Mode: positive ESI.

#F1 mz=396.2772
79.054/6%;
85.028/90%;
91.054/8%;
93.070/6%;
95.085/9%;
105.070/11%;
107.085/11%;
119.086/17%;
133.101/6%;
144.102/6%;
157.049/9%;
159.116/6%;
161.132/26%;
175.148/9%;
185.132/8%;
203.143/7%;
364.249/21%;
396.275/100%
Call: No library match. Tentative formulas, best first: C19H42NO5S+, score 0.14. Fragments with one fitting formula: 161.132 C12H17+, 159.116 C12H15+, 133.101 C10H13+, 119.086 C9H11+, 107.085 C8H11+, 105.070 C8H9+, 95.085 C7H11+, 93.070 C7H9+, 91.054 C7H7+, 85.028 C4H5O2+, 79.054 C6H7+. It comes off at 225 s.

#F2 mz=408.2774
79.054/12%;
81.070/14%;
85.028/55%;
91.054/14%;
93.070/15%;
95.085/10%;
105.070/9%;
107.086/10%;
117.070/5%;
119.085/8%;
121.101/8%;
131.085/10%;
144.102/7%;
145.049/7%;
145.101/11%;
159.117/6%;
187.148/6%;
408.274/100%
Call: Tentatively the lipid CAR 16:4;O (C23H37NO5, [M+H]+). (p = 0.71). It comes off at 234 s.
Annotated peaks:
- 408.274: C23H38NO5+ precursor
- 187.148: C14H19+
- 159.117: C12H15+
- 145.101: C11H13+
- 145.049: C6H9O4+
- 144.102: C7H14NO2+
- 131.085: C10H11+
- 121.101: C9H13+
- 119.085: C9H11+
- 117.070: C9H9+
- 107.086: C8H11+
- 105.070: C8H9+
- 95.085: C7H11+
- 93.070: C7H9+
- 91.054: C7H7+
- 85.028: C4H5O2+
- 81.070: C6H9+
- 79.054: C6H7+

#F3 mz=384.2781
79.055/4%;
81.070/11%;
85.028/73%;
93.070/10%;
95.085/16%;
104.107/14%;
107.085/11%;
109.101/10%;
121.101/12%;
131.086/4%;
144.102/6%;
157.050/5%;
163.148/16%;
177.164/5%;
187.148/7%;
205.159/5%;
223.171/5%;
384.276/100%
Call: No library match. Formula: undetermined. Fragments with one fitting formula: 163.148 C12H19+, 144.102 C7H14NO2+, 131.086 C10H11+, 121.101 C9H13+, 109.101 C8H13+, 107.085 C8H11+, 104.107 C5H14NO+, 95.085 C7H11+, 93.070 C7H9+, 85.028 C4H5O2+, 81.070 C6H9+, 79.055 C6H7+. It comes off at 212 s.

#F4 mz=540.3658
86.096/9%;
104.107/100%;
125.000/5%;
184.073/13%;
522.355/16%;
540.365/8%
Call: Tentatively the lipid LPC 18:0;O (C26H54NO8P, [M+H]+). (p = 0.81). It comes off at 210 s.
Annotated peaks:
- 540.365: C26H55NO8P+ precursor
- 522.355: C26H53NO7P+ (loss of H2O)
- 184.073: C5H15NO4P+
- 125.000: C2H6O4P+
- 104.107: C5H14NO+
- 86.096: C5H12N+

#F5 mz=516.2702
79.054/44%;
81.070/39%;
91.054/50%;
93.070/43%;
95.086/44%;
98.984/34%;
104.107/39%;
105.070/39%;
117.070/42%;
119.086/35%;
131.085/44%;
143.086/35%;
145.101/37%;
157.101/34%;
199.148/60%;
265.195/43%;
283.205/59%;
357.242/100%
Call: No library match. Tentative formulas, best first: C25H43NO8P+, score 0.13; C27H38N3O7+, score 0.12. Fragments with one fitting formula: 157.101 C12H13+, 145.101 C11H13+, 143.086 C11H11+, 131.085 C10H11+, 119.086 C9H11+, 117.070 C9H9+, 105.070 C8H9+, 104.107 C5H14NO+, 95.086 C7H11+, 93.070 C7H9+, 91.054 C7H7+, 81.070 C6H9+, 79.054 C6H7+. It comes off at 229 s.

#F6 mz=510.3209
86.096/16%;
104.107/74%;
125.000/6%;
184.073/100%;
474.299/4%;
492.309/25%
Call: Tentatively the lipid LPC 16:1;O (C24H48NO8P, [M+H]+). (p = 0.95). It comes off at 223 s.
Annotated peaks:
- 492.309: C24H47NO7P+ (loss of H2O)
- 474.299: C24H45NO6P+ (loss of 2 H2O)
- 184.073: C5H15NO4P+
- 125.000: C2H6O4P+
- 104.107: C5H14NO+
- 86.096: C5H12N+

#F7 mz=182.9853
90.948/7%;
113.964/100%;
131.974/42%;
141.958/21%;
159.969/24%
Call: Reads as inorganic or metal-containing ion. (p = 0.80). It comes off at 142 s.

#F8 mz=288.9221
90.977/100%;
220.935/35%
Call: Reads as inorganic or metal-containing ion. (p = 0.65). It comes off at 167 s.

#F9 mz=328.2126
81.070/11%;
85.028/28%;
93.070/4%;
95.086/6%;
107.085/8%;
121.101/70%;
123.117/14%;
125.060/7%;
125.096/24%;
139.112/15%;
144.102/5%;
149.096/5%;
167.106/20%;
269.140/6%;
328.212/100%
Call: Ion formula probably C17H30NO5+. (p = 0.74). It comes off at 166 s.
Annotated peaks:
- 328.212: C17H30NO5+ precursor
- 269.140: C14H21O5+ (loss of C3H9N)
- 167.106: C10H15O2+
- 149.096: C10H13O+
- 144.102: C7H14NO2+
- 139.112: C9H15O+
- 125.096: C8H13O+
- 125.060: C7H9O2+
- 123.117: C9H15+
- 121.101: C9H13+
- 107.085: C8H11+
- 95.086: C7H11+
- 93.070: C7H9+
- 85.028: C4H5O2+
- 81.070: C6H9+

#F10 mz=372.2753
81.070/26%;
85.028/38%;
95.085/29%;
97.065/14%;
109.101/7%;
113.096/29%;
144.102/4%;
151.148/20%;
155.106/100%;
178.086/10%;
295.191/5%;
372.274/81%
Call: Ion formula probably C20H38NO5+. (p = 0.53). It comes off at 213 s.
Annotated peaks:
- 372.274: C20H38NO5+ precursor
- 295.191: C17H27O4+ (loss of C3H11NO)
- 178.086: C10H12NO2+
- 155.106: C9H15O2+
- 151.148: C11H19+
- 144.102: C7H14NO2+
- 113.096: C7H13O+
- 109.101: C8H13+
- 97.065: C6H9O+
- 95.085: C7H11+
- 85.028: C4H5O2+
- 81.070: C6H9+

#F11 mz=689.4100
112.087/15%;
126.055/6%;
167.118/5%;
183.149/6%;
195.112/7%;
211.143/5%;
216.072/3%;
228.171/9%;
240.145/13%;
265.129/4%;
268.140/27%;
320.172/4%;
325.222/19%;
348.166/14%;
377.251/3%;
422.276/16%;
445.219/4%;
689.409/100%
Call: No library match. Formula: undetermined. Fragments with one fitting formula: 167.118 C9H15N2O+, 126.055 C6H8NO2+, 112.087 C5H10N3+. It comes off at 146 s.

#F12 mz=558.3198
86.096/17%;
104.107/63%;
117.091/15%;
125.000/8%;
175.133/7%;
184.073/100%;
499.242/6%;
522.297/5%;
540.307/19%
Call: Tentatively the lipid LPC 20:5;O (C28H48NO8P, [M+H]+). (p = 0.66). It comes off at 232 s.
Annotated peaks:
- 540.307: C28H47NO7P+ (loss of H2O)
- 522.297: C28H45NO6P+ (loss of 2 H2O)
- 184.073: C5H15NO4P+
- 175.133: C9H19O3+
- 125.000: C2H6O4P+
- 117.091: C6H13O2+
- 104.107: C5H14NO+
- 86.096: C5H12N+

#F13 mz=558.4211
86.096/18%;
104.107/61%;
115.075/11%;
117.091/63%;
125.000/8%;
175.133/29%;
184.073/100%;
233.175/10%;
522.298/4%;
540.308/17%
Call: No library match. Formula: undetermined. Fragments with one fitting formula: 115.075 C6H11O2+, 104.107 C5H14NO+, 86.096 C5H12N+. It comes off at 234 s.

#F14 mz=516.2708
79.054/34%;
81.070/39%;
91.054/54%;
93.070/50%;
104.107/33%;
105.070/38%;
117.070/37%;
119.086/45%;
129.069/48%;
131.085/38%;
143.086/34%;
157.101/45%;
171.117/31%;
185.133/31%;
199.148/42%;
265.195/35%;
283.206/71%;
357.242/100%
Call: Tentatively the lipid LPE 20:5;O (C25H42NO8P, [M+H]+). This scan alone may not settle the call. (p = 0.55). It comes off at 240 s.
Annotated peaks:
- 357.242: C23H33O3+
- 283.206: C20H27O+
- 265.195: C20H25+
- 199.148: C15H19+
- 185.133: C14H17+
- 171.117: C13H15+
- 157.101: C12H13+
- 143.086: C11H11+
- 131.085: C10H11+
- 129.069: C10H9+
- 119.086: C9H11+
- 117.070: C9H9+
- 105.070: C8H9+
- 104.107: C5H14NO+
- 93.070: C7H9+
- 91.054: C7H7+
- 81.070: C6H9+
- 79.054: C6H7+

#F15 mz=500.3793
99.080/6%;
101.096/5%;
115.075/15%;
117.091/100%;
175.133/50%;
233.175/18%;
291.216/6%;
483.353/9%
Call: Likely PPG (8), CC(O)COC(C)COC(C)COC(C)COC(C)COC(C)COC(C)COC(C)CO (C24H50O9, [M+NH4]+). Likely class: Organooxygen compounds. (p = 0.77). It comes off at 223 s.
Annotated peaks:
- 483.353: C24H51O9+ (loss of NH3)
- 233.175: C12H25O4+
- 175.133: C9H19O3+
- 117.091: C6H13O2+
- 115.075: C6H11O2+
- 101.096: C6H13O+
- 99.080: C6H11O+
Chance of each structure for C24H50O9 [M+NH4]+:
- PPG (8), CC(O)COC(C)COC(C)COC(C)COC(C)COC(C)COC(C)COC(C)CO, p=0.77
- OCCCOCCCOCCCOCCCOCCCOCCCOCCCOCCCO, p=0.05
- CC(O)COC(C)COC(C)COC(C)COCC(C)OCC(C)OCC(C)OCC(C)O, p=0.04
- other, p=0.14

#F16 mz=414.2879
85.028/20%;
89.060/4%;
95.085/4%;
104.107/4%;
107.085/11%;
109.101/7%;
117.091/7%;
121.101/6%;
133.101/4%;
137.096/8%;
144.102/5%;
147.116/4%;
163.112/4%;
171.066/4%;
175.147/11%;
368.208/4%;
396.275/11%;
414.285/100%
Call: Ion formula probably C22H40NO6+. (p = 0.69). It comes off at 184 s.
Annotated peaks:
- 414.285: C22H40NO6+ precursor
- 396.275: C22H38NO5+ (loss of H2O)
- 175.147: C13H19+
- 171.066: C8H11O4+
- 163.112: C11H15O+
- 147.116: C11H15+
- 144.102: C7H14NO2+
- 137.096: C9H13O+
- 133.101: C10H13+
- 121.101: C9H13+
- 117.091: C6H13O2+
- 109.101: C8H13+
- 107.085: C8H11+
- 104.107: C5H14NO+
- 95.085: C7H11+
- 85.028: C4H5O2+

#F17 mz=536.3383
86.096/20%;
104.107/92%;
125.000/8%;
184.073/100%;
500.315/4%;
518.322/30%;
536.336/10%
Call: Tentatively the lipid LPC 18:2;O (C26H50NO8P, [M+H]+). (p = 0.95). It comes off at 240 s.
Annotated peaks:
- 536.336: C26H51NO8P+ precursor
- 518.322: C26H49NO7P+ (loss of H2O)
- 500.315: C26H47NO6P+ (loss of 2 H2O)
- 184.073: C5H15NO4P+
- 125.000: C2H6O4P+
- 104.107: C5H14NO+
- 86.096: C5H12N+

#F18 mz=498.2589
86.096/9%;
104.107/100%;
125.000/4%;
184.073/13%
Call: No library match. Tentative formulas, best first: C25H41NO7P+, score 0.19. Fragments with one fitting formula: 104.107 C5H14NO+, 86.096 C5H12N+. It comes off at 239 s.

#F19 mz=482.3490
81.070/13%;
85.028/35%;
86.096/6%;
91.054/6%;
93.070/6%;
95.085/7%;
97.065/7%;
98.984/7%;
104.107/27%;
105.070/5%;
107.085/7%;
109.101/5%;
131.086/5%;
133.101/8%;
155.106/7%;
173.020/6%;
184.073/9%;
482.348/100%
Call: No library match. Tentative formulas, best first: C27H48NO6+, score 0.52. If C27H48NO6+: assigned ions: 155.106 C9H15O2+, 133.101 C10H13+, 131.086 C10H11+, 109.101 C8H13+, 107.085 C8H11+, 105.070 C8H9+, 104.107 C5H14NO+, 97.065 C6H9O+, 95.085 C7H11+, 93.070 C7H9+, 91.054 C7H7+, 86.096 C5H12N+, 85.028 C4H5O2+, 81.070 C6H9+. It comes off at 239 s.

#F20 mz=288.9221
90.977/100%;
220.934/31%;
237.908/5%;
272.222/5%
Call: Reads as inorganic or metal-containing ion. (p = 0.80). It comes off at 142 s.

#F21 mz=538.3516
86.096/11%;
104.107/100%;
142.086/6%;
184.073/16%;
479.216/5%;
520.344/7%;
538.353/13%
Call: Likely the lipid LPC 18:1;O (C26H52NO8P, [M+H]+). (p = 0.89). It comes off at 225 s.
Annotated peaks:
- 538.353: C26H53NO8P+ precursor
- 184.073: C5H15NO4P+
- 142.086: C7H12NO2+
- 104.107: C5H14NO+
- 86.096: C5H12N+

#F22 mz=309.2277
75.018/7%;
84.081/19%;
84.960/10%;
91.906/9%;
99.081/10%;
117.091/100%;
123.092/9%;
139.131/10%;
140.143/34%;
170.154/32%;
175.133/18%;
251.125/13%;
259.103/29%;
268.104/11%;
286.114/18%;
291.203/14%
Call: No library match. Formula: undetermined. Fragments with one fitting formula: 140.143 C9H18N+, 123.092 C7H11N2+, 99.081 C6H11O+, 84.081 C5H10N+. It comes off at 181 s.

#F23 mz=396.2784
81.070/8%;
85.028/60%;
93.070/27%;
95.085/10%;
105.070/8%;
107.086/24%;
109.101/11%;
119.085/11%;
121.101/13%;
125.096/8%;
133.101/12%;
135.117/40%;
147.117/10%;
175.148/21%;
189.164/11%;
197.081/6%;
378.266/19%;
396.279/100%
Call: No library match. Tentative formulas, best first: C19H42NO5S+, score 0.26. Mass differences fit H2O to 378.266. Fragments with one fitting formula: 147.117 C11H15+, 135.117 C10H15+, 133.101 C10H13+, 125.096 C8H13O+, 121.101 C9H13+, 119.085 C9H11+, 109.101 C8H13+, 107.086 C8H11+, 105.070 C8H9+, 95.085 C7H11+, 93.070 C7H9+, 85.028 C4H5O2+, 81.070 C6H9+. It comes off at 201 s.

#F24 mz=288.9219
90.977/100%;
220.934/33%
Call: Reads as inorganic or metal-containing ion. (p = 0.80). It comes off at 177 s.

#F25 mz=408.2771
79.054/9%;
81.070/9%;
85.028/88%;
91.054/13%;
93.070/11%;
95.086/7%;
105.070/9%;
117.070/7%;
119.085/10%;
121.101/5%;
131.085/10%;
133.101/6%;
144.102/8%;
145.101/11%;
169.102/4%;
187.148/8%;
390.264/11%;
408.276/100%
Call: Tentatively the lipid CAR 16:4;O (C23H37NO5, [M+H]+). (p = 0.71). It comes off at 217 s.
Annotated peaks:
- 408.276: C23H38NO5+ precursor
- 390.264: C23H36NO4+ (loss of H2O)
- 187.148: C14H19+
- 169.102: C13H13+
- 145.101: C11H13+
- 144.102: C7H14NO2+
- 133.101: C10H13+
- 131.085: C10H11+
- 121.101: C9H13+
- 119.085: C9H11+
- 117.070: C9H9+
- 105.070: C8H9+
- 95.086: C7H11+
- 93.070: C7H9+
- 91.054: C7H7+
- 85.028: C4H5O2+
- 81.070: C6H9+
- 79.054: C6H7+

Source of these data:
Sample origin: Tunicata
Instrument: Q Exactive
Preparation in this study: Frozen tunicate tissue extracted with dichloromethane-methanol (2:1); reverse phase C18 LC, ESI positive, Q Exactive.
Material: tunicate tissue
Strain: Didemnum sp 006 RSA SPN Brightorangecrust
Extract: dichloromethane-methanol (2:1)
Method: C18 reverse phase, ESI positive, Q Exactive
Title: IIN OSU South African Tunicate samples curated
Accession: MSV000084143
